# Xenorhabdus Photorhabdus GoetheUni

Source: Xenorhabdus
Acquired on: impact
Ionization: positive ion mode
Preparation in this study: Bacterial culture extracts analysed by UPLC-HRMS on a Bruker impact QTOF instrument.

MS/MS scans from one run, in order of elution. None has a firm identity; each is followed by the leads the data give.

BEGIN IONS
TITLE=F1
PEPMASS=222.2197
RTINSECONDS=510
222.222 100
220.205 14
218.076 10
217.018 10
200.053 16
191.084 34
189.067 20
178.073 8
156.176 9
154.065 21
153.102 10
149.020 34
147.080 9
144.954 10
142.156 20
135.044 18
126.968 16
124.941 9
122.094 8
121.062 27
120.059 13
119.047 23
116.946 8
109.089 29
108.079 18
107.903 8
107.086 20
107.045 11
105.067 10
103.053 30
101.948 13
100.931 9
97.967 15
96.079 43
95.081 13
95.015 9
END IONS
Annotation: Tentative composition C15H28N+. A better scan would help confirm this. Some main peaks are unassigned, so the spectrum may be mixed.

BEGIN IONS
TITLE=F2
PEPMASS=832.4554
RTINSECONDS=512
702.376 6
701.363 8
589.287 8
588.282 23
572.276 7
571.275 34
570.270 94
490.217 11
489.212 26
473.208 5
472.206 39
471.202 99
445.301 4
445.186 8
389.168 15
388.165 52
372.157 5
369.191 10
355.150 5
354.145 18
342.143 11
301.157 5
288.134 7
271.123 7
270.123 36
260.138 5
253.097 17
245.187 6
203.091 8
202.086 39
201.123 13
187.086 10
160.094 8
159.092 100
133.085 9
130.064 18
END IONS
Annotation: Tentative composition C44H62N7O9+.
Peaks: 130.064: C9H8N+ | 159.092: C10H11N2+ | 187.086: C11H11N2O+ | 245.187: C17H25O+

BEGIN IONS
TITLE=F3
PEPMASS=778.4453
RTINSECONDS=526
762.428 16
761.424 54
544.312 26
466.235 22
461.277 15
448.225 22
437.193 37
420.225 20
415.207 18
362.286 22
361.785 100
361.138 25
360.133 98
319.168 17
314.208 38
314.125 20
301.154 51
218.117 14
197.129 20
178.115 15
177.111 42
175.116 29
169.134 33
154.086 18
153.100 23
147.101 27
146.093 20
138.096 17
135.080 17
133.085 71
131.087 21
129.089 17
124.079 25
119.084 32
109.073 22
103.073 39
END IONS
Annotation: Tentative composition C41H60N7O8+.
Peaks: 109.073: C6H9N2+ | 119.084: C9H11+ | 135.080: C9H11O+ | 146.093: C10H12N+ | 147.101: C7H15O3+ | 153.100: C8H13N2O+ | 154.086: C8H12NO2+ | 218.117: C13H16NO2+ | 761.424: C41H57N6O8+ loss of NH3

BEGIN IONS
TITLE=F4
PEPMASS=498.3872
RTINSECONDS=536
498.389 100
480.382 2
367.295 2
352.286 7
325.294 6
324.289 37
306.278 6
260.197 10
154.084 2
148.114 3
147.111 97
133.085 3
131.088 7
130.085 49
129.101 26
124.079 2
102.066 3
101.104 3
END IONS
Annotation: Likely formula C27H51N3O5 ([M+H]+, ion C27H52N3O5+).
Peaks: 130.085: C6H12NO2+ | 147.111: C6H15N2O2+ | 306.278: C20H36NO+ | 324.289: C20H38NO2+ | 498.389: precursor

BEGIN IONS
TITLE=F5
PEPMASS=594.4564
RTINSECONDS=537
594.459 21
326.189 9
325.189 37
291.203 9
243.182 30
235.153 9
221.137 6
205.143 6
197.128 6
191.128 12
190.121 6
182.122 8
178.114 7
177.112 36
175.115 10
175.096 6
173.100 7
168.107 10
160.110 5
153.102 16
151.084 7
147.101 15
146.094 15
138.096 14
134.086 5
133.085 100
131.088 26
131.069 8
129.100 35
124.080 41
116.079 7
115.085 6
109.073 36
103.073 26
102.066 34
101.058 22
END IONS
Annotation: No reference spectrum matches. No formula scored well. By mass alone: 116.079 C4H10N3O+, 115.085 C5H11N2O+.

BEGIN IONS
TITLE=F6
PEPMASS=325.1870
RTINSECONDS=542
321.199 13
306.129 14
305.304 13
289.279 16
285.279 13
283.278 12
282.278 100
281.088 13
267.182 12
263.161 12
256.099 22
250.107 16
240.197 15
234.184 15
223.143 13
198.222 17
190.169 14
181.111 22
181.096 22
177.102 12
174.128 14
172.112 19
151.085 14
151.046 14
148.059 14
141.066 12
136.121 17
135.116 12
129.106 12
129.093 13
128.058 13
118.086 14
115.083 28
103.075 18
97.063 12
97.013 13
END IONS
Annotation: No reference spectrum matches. No formula scored well. By mass alone: 118.086 C5H12NO2+.

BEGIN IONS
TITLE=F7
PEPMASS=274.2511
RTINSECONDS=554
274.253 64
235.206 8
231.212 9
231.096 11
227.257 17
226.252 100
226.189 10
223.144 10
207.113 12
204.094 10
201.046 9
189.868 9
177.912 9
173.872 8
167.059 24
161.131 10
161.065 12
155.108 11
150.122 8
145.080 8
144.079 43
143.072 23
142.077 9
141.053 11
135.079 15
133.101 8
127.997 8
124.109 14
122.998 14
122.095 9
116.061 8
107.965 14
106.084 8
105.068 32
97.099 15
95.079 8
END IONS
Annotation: Tentative composition C19H32N+.

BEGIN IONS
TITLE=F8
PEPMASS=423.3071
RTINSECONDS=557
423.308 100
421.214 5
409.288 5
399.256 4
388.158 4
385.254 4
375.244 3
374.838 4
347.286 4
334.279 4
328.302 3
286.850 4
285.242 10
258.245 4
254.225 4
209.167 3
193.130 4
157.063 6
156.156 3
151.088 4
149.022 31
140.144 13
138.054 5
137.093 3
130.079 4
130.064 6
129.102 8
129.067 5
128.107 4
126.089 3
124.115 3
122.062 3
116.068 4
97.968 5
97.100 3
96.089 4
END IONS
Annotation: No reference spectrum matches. No formula scored well. By mass alone: 97.100 C7H13+.

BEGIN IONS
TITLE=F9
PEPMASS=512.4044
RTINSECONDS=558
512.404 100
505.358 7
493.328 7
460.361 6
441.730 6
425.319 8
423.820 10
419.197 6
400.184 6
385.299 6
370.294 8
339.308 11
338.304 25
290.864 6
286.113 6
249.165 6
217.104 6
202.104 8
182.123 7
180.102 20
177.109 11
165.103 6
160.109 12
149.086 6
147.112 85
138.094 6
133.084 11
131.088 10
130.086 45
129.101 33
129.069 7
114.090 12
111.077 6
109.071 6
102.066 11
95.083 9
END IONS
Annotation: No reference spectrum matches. Formula candidates: C28H54N3O5+ 0.14. By mass alone: 129.069 C10H9+.

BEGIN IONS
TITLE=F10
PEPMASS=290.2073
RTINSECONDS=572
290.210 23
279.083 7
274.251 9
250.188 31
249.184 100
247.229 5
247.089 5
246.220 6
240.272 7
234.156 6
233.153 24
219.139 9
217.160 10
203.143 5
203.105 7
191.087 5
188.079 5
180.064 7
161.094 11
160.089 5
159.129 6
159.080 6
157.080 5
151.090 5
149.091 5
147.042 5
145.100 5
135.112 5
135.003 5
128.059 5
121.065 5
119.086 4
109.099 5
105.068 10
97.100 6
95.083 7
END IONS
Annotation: Likely formula C16H29NO2 ([M+Na]+, ion C16H29NNaO2+). Another ion of the same compound would help confirm this.
Peaks: 97.100: C7H13+ | 119.086: C9H11+ | 121.065: C8H9O+ | 145.100: C11H13+ | 149.091: C8H14NaO+ | 161.094: C9H14NaO+ | 203.143: C14H19O+ loss of C2H10NNaO | 249.184: C16H25O2+ loss of H4NNa

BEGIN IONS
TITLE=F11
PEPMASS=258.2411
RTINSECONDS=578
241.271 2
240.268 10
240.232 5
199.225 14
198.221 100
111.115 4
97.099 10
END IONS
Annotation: Tentative composition C15H32NO2+. Another ion of the same compound would help confirm this.
Peaks: 97.099: C7H13+ | 111.115: C8H15+ | 198.221: C13H28N+ loss of C2H4O2 | 240.232: C15H30NO+ loss of H2O

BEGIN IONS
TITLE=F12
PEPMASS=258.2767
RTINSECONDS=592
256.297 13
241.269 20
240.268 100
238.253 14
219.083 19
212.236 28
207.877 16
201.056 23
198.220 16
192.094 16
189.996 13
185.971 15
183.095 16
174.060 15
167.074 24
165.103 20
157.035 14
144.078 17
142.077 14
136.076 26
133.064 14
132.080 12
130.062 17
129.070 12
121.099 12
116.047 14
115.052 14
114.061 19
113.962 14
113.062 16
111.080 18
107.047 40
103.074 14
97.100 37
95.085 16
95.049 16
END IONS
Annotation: Tentative composition C16H36NO+. Some main peaks are unassigned, so the spectrum may be mixed.

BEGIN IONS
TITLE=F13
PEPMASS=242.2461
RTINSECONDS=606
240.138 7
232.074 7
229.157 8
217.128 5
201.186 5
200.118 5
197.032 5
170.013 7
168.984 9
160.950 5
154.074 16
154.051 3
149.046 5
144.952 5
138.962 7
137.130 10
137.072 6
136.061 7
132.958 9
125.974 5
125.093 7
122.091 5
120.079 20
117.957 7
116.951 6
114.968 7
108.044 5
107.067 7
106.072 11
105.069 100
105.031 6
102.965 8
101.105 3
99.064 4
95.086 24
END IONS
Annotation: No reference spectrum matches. Formula candidates: C15H32NO+ 0.28.

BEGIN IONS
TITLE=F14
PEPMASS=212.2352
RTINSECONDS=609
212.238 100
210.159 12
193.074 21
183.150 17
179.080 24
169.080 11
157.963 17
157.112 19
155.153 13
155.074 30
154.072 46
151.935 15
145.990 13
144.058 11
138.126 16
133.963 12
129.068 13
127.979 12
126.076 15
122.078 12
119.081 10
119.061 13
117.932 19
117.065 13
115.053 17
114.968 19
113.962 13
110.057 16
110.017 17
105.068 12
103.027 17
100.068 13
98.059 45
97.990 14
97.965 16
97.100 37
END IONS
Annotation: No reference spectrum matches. No formula scored well. By mass alone: 97.100 C7H13+.

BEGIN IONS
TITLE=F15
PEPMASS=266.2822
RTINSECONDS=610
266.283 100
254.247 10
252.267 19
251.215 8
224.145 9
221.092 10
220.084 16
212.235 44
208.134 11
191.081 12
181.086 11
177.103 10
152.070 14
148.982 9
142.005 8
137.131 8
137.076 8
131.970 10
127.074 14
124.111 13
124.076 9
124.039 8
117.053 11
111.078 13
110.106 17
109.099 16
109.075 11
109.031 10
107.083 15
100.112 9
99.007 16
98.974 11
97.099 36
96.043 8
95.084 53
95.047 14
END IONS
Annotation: Tentative composition C18H36N+.

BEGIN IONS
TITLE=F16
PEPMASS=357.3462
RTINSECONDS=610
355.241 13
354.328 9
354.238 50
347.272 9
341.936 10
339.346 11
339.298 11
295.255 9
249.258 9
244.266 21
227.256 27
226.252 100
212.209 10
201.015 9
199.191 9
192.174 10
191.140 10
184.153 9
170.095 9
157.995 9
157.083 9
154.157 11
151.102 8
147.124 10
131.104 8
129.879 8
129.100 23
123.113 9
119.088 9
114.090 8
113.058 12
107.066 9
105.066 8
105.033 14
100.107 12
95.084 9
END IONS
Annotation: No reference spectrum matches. No formula scored well. By mass alone: 154.157 C10H20N+, 147.124 C5H15N4O+.
